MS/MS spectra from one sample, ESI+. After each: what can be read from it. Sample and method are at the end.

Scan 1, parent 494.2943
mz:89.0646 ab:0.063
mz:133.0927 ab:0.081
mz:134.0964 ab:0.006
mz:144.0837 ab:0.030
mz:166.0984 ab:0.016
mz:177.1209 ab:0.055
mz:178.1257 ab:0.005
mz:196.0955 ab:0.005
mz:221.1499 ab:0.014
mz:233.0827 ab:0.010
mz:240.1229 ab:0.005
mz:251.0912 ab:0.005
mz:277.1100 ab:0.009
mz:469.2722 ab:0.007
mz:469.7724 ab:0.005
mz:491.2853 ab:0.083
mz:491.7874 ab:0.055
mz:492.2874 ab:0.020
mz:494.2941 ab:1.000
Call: Tentative composition C27H44NO5S+. This scan alone may not settle the call. RT 4.4 min.

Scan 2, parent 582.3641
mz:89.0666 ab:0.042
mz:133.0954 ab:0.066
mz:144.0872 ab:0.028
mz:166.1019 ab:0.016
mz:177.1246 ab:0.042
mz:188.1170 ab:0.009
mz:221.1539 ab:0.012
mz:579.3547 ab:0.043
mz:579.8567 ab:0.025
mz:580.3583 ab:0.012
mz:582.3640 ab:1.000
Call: Tentative composition C31H52NO9+. This scan alone may not settle the call. RT 4.6 min.

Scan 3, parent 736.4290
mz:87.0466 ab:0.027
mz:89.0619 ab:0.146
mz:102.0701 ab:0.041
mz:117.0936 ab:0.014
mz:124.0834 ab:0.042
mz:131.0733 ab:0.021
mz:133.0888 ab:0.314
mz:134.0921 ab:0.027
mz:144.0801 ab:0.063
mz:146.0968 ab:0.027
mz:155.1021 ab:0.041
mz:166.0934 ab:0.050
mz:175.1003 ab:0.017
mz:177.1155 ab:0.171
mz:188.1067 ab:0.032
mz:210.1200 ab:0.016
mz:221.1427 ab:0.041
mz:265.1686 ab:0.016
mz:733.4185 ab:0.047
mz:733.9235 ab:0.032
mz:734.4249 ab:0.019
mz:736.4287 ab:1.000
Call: Tentative composition C32H66NO17+. The call may need more than this one scan. Estimated probability 0.59. RT 4.8 min.
Peak assignments: 188.1067 = C12H14NO+

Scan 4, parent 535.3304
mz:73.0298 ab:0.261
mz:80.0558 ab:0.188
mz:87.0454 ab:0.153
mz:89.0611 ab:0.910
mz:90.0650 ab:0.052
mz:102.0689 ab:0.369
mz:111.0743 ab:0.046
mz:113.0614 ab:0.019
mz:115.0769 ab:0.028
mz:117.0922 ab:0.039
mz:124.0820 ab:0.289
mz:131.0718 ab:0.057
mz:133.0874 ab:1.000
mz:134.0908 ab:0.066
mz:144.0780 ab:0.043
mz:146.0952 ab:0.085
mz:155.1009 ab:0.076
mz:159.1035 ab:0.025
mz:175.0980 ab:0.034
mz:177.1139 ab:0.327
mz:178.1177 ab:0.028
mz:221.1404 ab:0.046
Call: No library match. No confident formula. Low-mass fragments fit 89.0611 C4H9O2+, 87.0454 C4H7O2+, 73.0298 C3H5O2+. Possible markers: 89.0611 (polyethylene glycol unit). RT 4.9 min.

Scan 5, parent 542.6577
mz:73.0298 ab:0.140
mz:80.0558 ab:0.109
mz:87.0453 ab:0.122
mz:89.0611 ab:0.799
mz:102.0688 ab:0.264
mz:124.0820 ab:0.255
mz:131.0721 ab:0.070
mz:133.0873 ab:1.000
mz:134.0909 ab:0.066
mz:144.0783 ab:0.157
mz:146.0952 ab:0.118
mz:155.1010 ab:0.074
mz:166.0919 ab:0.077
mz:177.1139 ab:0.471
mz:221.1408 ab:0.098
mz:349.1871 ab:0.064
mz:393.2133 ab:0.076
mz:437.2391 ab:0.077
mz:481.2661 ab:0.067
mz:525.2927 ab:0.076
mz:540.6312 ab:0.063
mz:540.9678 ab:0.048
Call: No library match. No confident formula. Low-mass fragments fit 89.0611 C4H9O2+, 87.0453 C4H7O2+, 73.0298 C3H5O2+. Possible markers: 89.0611 (polyethylene glycol unit). RT 4.9 min.

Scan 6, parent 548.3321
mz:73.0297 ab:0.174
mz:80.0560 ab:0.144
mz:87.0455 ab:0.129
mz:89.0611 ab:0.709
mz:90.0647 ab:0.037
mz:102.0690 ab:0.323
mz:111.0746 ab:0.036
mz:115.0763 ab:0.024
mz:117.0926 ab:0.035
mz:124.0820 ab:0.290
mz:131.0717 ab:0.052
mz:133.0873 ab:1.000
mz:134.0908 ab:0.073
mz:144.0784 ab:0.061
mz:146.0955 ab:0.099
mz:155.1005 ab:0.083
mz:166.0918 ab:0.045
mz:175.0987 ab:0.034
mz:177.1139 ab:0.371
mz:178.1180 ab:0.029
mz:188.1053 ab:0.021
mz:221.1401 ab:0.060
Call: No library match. No confident formula. Low-mass fragments fit 89.0611 C4H9O2+, 73.0297 C3H5O2+. Possible markers: 89.0611 (polyethylene glycol unit). RT 4.9 min.

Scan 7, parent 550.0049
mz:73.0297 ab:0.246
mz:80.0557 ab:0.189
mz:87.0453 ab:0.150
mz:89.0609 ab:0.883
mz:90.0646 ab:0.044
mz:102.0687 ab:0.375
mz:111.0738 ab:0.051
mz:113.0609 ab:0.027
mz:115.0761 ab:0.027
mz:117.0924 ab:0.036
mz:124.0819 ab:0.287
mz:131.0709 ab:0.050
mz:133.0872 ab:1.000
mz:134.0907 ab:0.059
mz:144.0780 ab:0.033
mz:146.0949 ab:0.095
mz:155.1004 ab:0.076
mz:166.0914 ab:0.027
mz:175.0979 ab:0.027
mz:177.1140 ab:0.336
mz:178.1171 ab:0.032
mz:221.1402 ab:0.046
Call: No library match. No confident formula. Low-mass fragments fit 89.0609 C4H9O2+, 87.0453 C4H7O2+, 73.0297 C3H5O2+. Possible markers: 89.0609 (polyethylene glycol unit). RT 4.9 min.

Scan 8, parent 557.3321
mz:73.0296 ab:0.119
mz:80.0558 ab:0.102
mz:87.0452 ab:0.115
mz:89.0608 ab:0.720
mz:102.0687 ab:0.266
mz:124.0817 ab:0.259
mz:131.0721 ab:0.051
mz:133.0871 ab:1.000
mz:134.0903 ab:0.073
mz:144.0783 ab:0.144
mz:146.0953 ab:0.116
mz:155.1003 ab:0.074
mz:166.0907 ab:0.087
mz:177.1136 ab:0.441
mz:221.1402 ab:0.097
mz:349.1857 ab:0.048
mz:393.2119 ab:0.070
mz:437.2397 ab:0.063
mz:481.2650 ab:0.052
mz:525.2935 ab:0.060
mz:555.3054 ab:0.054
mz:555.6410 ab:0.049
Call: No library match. No confident formula. Low-mass fragments fit 89.0608 C4H9O2+, 87.0452 C4H7O2+, 73.0296 C3H5O2+. Possible markers: 89.0608 (polyethylene glycol unit). RT 4.9 min.

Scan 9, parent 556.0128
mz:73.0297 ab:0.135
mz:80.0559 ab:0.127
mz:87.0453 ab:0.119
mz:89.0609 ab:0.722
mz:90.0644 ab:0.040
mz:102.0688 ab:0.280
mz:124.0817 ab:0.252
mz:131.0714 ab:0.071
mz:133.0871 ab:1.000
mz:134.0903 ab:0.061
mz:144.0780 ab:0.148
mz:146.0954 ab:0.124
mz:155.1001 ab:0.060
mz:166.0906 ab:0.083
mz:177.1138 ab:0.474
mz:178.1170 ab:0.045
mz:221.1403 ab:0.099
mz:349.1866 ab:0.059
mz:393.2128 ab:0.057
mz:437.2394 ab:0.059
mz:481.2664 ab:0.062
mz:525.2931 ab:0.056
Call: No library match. No confident formula. Low-mass fragments fit 89.0609 C4H9O2+, 87.0453 C4H7O2+, 73.0297 C3H5O2+. Possible markers: 89.0609 (polyethylene glycol unit). RT 4.9 min.

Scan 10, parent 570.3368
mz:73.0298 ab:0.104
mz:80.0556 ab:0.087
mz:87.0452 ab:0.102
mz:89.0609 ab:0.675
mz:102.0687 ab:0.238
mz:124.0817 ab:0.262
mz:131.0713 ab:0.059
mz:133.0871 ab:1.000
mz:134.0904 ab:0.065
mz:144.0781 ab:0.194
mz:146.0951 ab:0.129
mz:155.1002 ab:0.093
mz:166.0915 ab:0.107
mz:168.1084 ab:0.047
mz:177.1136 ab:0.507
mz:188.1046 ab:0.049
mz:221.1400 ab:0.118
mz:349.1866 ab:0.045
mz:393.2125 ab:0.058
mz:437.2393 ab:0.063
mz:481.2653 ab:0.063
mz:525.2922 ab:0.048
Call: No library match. No confident formula. Low-mass fragments fit 89.0609 C4H9O2+, 87.0452 C4H7O2+, 73.0298 C3H5O2+. Possible markers: 89.0609 (polyethylene glycol unit). RT 4.9 min.

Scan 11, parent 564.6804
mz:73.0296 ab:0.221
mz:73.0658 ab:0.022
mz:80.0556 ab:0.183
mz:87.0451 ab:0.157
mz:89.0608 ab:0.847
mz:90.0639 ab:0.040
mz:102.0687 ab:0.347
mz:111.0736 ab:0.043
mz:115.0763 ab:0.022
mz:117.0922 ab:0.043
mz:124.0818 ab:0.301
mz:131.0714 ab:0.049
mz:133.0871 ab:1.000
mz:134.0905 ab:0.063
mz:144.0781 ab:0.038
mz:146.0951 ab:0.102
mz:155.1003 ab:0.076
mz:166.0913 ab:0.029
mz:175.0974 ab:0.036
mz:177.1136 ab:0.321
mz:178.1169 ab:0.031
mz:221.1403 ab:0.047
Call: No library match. No confident formula. Low-mass fragments fit 89.0608 C4H9O2+, 87.0451 C4H7O2+, 73.0296 C3H5O2+. Possible markers: 89.0608 (polyethylene glycol unit). RT 4.9 min.

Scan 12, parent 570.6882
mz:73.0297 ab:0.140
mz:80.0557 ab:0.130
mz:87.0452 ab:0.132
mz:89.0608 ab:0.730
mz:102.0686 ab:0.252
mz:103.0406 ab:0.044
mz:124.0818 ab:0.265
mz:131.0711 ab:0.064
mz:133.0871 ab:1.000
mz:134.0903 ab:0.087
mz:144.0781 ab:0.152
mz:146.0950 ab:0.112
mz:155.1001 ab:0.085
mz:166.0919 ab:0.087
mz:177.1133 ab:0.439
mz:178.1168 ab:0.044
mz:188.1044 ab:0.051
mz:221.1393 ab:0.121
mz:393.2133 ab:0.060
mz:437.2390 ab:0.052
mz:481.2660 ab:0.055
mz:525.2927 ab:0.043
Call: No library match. No confident formula. Low-mass fragments fit 89.0608 C4H9O2+, 87.0452 C4H7O2+, 73.0297 C3H5O2+. Possible markers: 89.0608 (polyethylene glycol unit). RT 4.9 min.

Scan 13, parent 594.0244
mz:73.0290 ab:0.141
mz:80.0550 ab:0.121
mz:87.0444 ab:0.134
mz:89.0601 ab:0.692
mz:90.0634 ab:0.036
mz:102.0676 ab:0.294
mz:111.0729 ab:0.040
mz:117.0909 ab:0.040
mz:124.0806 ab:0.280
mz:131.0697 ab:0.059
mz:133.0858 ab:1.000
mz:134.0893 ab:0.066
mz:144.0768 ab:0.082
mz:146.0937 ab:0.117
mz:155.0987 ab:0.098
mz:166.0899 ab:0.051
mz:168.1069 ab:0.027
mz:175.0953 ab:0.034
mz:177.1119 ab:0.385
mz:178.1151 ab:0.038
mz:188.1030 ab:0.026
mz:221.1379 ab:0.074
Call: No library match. No confident formula. Low-mass fragments fit 89.0601 C4H9O2+, 87.0444 C4H7O2+, 73.0290 C3H5O2+. Possible markers: 89.0601 (polyethylene glycol unit). RT 5.0 min.

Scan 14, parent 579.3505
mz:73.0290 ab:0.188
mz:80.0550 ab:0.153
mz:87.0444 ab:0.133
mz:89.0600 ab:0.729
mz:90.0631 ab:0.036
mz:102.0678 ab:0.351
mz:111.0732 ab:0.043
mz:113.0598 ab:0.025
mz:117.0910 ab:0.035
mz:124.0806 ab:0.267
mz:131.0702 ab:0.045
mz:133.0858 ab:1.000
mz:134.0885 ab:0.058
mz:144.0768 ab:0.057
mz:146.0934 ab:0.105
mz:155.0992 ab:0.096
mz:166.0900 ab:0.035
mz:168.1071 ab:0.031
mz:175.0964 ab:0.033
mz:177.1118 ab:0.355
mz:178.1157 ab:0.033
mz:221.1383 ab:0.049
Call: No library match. No confident formula. Low-mass fragments fit 89.0600 C4H9O2+, 87.0444 C4H7O2+, 73.0290 C3H5O2+. Possible markers: 89.0600 (polyethylene glycol unit). RT 5.0 min.

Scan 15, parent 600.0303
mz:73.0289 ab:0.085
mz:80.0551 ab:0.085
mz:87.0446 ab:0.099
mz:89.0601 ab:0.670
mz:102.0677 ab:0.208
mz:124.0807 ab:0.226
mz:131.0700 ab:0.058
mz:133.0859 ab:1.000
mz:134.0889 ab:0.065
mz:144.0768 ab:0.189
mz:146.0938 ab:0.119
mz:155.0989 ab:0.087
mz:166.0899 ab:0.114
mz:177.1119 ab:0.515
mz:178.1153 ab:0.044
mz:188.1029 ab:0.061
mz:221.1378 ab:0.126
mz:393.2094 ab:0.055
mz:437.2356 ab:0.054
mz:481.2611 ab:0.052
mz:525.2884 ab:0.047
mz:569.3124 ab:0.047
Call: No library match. No confident formula. Low-mass fragments fit 89.0601 C4H9O2+, 87.0446 C4H7O2+, 73.0289 C3H5O2+. Possible markers: 89.0601 (polyethylene glycol unit). RT 5.0 min.

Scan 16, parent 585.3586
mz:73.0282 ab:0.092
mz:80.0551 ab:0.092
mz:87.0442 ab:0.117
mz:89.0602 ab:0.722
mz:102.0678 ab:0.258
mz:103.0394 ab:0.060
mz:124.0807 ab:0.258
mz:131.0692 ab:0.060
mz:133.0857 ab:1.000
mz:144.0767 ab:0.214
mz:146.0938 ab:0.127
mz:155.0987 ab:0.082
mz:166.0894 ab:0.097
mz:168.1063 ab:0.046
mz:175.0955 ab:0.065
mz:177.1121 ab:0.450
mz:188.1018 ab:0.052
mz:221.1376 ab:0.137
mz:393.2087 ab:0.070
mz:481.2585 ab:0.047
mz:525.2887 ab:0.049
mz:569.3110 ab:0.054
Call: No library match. No confident formula. Low-mass fragments fit 103.0394 C4H7O3+, 89.0602 C4H9O2+, 87.0442 C4H7O2+, 73.0282 C3H5O2+. Possible markers: 89.0602 (polyethylene glycol unit). RT 5.0 min.

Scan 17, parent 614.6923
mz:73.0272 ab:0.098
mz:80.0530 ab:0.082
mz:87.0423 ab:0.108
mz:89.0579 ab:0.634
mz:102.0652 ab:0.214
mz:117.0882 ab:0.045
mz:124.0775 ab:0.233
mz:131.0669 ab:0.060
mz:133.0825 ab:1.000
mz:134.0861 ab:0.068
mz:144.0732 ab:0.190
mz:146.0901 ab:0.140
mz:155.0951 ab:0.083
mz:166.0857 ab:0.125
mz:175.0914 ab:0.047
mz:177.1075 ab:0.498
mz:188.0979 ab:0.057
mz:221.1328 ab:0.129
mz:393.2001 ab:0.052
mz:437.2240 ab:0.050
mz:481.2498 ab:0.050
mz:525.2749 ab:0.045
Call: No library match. No confident formula. Low-mass fragments fit 102.0652 C3H8N3O+, 73.0272 C3H5O2+. RT 5.0 min.

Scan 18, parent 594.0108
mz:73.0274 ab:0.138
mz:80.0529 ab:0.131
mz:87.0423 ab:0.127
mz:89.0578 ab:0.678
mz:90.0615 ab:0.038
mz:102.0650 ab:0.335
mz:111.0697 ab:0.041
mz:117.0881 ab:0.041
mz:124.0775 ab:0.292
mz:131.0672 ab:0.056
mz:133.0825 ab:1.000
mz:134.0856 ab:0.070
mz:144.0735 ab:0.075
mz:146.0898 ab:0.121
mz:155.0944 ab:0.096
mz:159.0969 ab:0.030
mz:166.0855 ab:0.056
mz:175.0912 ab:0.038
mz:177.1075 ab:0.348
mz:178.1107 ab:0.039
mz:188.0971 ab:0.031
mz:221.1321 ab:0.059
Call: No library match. No confident formula. Low-mass fragments fit 102.0650 C3H8N3O+, 73.0274 C3H5O2+. RT 5.0 min.

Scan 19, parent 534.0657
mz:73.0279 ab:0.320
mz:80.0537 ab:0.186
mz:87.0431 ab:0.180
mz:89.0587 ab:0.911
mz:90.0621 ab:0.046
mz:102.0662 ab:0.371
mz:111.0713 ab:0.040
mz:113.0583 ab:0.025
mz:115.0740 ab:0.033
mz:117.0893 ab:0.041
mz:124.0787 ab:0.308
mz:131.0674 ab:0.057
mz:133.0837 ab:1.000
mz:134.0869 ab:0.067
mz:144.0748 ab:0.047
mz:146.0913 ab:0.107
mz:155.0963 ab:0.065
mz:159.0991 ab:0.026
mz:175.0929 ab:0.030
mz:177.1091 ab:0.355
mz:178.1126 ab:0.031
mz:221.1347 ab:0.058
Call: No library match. No confident formula. Low-mass fragments fit 146.0913 C5H12N3O2+, 89.0587 C4H9O2+, 87.0431 C4H7O2+, 73.0279 C3H5O2+. Possible markers: 89.0587 (polyethylene glycol unit). RT 5.1 min.

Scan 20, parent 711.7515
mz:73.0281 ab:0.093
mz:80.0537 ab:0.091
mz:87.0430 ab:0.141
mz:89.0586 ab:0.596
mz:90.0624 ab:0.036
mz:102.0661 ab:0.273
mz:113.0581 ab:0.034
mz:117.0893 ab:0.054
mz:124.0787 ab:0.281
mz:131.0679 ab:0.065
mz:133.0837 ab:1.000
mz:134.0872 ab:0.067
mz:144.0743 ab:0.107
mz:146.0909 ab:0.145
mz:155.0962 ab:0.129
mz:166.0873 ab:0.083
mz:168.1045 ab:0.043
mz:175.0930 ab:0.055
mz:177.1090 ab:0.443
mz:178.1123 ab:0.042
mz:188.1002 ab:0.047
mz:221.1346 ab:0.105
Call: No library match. No confident formula. Low-mass fragments fit 89.0586 C4H9O2+, 87.0430 C4H7O2+, 73.0281 C3H5O2+. Possible markers: 89.0586 (polyethylene glycol unit). RT 5.1 min.

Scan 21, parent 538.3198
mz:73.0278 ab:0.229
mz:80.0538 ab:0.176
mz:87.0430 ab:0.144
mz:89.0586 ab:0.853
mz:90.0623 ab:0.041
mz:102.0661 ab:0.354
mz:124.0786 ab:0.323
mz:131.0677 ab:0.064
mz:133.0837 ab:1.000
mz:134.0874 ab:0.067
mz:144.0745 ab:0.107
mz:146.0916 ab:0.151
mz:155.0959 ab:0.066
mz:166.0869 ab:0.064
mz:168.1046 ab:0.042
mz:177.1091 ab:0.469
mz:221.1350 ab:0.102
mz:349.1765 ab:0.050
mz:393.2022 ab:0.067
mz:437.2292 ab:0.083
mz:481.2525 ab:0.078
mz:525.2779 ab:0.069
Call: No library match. No confident formula. Low-mass fragments fit 146.0916 C5H12N3O2+, 89.0586 C4H9O2+, 87.0430 C4H7O2+, 73.0278 C3H5O2+. Possible markers: 89.0586 (polyethylene glycol unit). RT 5.1 min.

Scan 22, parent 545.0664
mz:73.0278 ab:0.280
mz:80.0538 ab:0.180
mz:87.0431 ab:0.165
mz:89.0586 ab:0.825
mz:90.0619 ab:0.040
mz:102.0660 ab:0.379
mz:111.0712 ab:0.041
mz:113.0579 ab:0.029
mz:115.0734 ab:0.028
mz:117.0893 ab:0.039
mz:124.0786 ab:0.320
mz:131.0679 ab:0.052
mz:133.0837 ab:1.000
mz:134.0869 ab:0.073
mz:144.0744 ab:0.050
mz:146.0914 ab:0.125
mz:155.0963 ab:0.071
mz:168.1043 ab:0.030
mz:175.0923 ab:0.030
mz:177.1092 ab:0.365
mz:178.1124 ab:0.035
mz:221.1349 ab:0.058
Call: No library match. No confident formula. Low-mass fragments fit 146.0914 C5H12N3O2+, 89.0586 C4H9O2+, 87.0431 C4H7O2+, 73.0278 C3H5O2+. Possible markers: 89.0586 (polyethylene glycol unit). RT 5.1 min.

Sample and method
Organism: Homo sapiens
MS platform: maXis
Preparation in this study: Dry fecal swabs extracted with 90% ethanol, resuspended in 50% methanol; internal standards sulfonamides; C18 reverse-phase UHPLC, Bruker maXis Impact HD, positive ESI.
Sample: material: feces (swab extract); extract: 90% ethanol, resuspended in 50% methanol; method: C18 RP-UHPLC, positive ESI, Bruker maXis Impact HD
Study: feeding study
